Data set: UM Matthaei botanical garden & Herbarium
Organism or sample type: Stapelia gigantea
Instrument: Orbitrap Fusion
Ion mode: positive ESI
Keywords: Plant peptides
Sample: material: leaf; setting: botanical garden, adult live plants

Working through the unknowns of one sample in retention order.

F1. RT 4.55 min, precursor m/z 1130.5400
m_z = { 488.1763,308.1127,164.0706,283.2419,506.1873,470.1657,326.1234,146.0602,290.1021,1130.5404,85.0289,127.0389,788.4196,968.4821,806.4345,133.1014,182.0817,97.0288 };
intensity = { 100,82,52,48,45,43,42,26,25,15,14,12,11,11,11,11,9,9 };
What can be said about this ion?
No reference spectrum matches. No formula scored well. Mass differences fit C12H20O10 to 806.4345. Low-mass fragments fit 133.1014 C10H13+, 97.0288 C5H5O2+, 85.0289 C4H5O2+.

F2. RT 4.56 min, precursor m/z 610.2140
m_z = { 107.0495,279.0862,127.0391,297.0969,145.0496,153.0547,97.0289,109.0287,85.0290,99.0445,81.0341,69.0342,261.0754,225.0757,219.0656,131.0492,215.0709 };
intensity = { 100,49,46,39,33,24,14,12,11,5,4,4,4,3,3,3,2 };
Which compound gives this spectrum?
Ion formula probably C28H36NO14+. (p = 0.70).
Peak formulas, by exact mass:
- 69.0342 C4H5O+
- 81.0341 C5H5O+
- 85.0290 C4H5O2+
- 97.0289 C5H5O2+
- 99.0445 C5H7O2+
- 107.0495 C7H7O+
- 109.0287 C6H5O2+
- 127.0391 C6H7O3+
- 145.0496 C6H9O4+
- 153.0547 C8H9O3+
- 279.0862 C14H15O6+
- 297.0969 C14H17O7+

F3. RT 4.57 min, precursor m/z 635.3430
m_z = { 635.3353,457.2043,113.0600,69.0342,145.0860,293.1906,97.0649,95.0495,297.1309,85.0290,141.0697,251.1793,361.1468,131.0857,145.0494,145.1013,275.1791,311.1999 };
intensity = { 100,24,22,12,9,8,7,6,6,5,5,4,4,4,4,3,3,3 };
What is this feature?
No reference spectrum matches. No formula scored well. Low-mass fragments fit 145.1013 C11H13+, 141.0697 C11H9+, 131.0857 C10H11+, 113.0600 C6H9O2+, 97.0649 C6H9O+, 95.0495 C6H7O+, 85.0290 C4H5O2+, 69.0342 C4H5O+.

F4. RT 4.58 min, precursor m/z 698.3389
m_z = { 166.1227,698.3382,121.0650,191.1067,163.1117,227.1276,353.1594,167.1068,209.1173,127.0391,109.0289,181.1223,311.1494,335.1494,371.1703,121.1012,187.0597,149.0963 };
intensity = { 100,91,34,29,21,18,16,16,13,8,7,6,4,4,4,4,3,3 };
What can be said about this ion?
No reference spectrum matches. Ranked ion formulas (unconfirmed): C34H52NO14+, score 0.58. If C34H52NO14+: fragment formulas: 353.1594 C18H25O7+, 227.1276 C12H19O4+, 209.1173 C12H17O3+, 191.1067 C12H15O2+, 181.1223 C11H17O2+, 167.1068 C10H15O2+, 166.1227 C10H16NO+, 163.1117 C11H15O+, 127.0391 C6H7O3+, 121.0650 C8H9O+, 109.0289 C6H5O2+.

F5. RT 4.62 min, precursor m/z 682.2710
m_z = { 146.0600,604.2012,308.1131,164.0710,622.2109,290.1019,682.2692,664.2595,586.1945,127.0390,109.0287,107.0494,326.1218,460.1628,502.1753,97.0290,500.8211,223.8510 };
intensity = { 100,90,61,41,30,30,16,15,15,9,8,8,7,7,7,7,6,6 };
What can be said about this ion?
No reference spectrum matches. Ranked ion formulas (unconfirmed): C32H44NO15+, score 0.86. If C32H44NO15+: assigned ions: 664.2595 C32H42NO14+, 622.2109 C29H36NO14+, 604.2012 C29H34NO13+, 586.1945 C29H32NO12+, 502.1753 C18H32NO15+, 460.1628 C23H26NO9+, 308.1131 C15H18NO6+, 290.1019 C15H16NO5+, 164.0710 C9H10NO2+, 146.0600 C9H8NO+, 127.0390 C6H7O3+, 109.0287 C6H5O2+, 107.0494 C7H7O+, 97.0290 C5H5O2+. Mass differences fit H2O to 664.2595.

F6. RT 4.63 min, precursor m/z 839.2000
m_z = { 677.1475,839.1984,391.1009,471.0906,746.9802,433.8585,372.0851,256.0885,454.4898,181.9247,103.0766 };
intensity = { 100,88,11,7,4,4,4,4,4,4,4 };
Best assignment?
Likely formula C38H40O20 ([M+Na]+, ion C38H40NaO20+). (p = 0.74).
Peak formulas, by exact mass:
- 677.1475 C32H30NaO15+ (loss of C6H10O5)
- 839.1984 C38H40NaO20+ precursor
Structure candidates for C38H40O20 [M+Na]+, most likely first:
- COc1cc(C=CC(=O)OCC2OC(Oc3ccc(-c4oc5cc(O)cc(O)c5c(=O)c4OC4OC(CO)C(O)C(O)C4O)cc3)C(O)C(O)C2O)cc(OC)c1O, p=29%
- COc1cc(C=CC(=O)OC2C(Oc3c(-c4ccc(OC5OC(CO)C(O)C(O)C5O)cc4)oc4cc(O)cc(O)c4c3=O)OC(CO)C(O)C2O)cc(OC)c1O, p=13%
- COc1cc(C=CC(=O)OCC2OC(Oc3cc(O)c4c(=O)c(OC5OC(CO)C(O)C(O)C5O)c(-c5ccc(O)cc5)oc4c3)C(O)C(O)C2O)cc(OC)c1O, p=12%
- COc1cc(C=CC(=O)OCC2OC(Oc3c(-c4ccc(O)cc4)oc4cc(OC5OC(CO)C(O)C(O)C5O)cc(O)c4c3=O)C(O)C(O)C2O)cc(OC)c1O, p=8%
- other, p=38%

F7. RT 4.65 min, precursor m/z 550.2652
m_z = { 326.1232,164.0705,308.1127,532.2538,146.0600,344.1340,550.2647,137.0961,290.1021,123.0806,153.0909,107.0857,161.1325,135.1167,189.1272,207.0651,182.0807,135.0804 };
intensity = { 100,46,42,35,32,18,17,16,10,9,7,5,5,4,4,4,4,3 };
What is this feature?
Ion formula probably C28H40NO10+. (p = 0.83).
Peak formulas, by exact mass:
- 107.0857 C8H11+
- 123.0806 C8H11O+
- 137.0961 C9H13O+
- 146.0600 C9H8NO+
- 153.0909 C9H13O2+
- 161.1325 C12H17+
- 164.0705 C9H10NO2+
- 290.1021 C15H16NO5+
- 308.1127 C15H18NO6+
- 326.1232 C15H20NO7+
- 344.1340 C15H22NO8+
- 532.2538 C28H38NO9+ (loss of H2O)
- 550.2647 C28H40NO10+ precursor

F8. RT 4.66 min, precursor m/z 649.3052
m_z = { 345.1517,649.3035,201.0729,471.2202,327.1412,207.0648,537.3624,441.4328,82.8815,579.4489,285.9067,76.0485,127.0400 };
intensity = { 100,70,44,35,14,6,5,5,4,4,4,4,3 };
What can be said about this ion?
Ion formula probably C28H50NaO15+. (p = 0.79).
Peak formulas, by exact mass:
- 201.0729 C7H14NaO5+
- 207.0648 C11H11O4+
- 327.1412 C14H24NaO7+
- 345.1517 C14H26NaO8+
- 471.2202 C21H36NaO10+ (loss of C7H14O5)
- 649.3035 C28H50NaO15+ precursor
Structure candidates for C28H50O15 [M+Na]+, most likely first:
- COC(CC(=O)O)C(OC1CC(OC)C(OC2CC(OC)C(OC3OC(C)C(O)C(OC)C3O)C(C)O2)C(C)O1)C(C)O, p=13%
- CCCC(O)C(CC)C(=O)OCC1OC(OC2OC(COC(=O)C(CC)C(O)CCC)C(O)C(O)C2O)C(O)C(O)C1O, p=9%
- other, p=78%
